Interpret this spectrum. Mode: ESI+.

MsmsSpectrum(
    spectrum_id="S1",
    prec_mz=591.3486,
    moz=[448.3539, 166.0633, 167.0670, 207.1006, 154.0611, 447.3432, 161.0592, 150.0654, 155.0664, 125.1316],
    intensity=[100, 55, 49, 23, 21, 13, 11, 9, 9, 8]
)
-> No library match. Formula: undetermined. Low-mass fragments fit 125.1316 C9H17+. Eluted at 21.4 min.

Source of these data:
Source: Nepenthes x ventrata
Acquired on: Bruker Daltonics maXis series
Study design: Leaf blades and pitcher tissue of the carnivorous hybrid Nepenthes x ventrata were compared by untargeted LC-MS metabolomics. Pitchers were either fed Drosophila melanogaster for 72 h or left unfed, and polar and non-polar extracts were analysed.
Sample metadata: extract: polar (methanol buffer); treatment: untreated (no prey); material: leaf blade; time: 72 h; method: concentrated injection, positive mode
Study: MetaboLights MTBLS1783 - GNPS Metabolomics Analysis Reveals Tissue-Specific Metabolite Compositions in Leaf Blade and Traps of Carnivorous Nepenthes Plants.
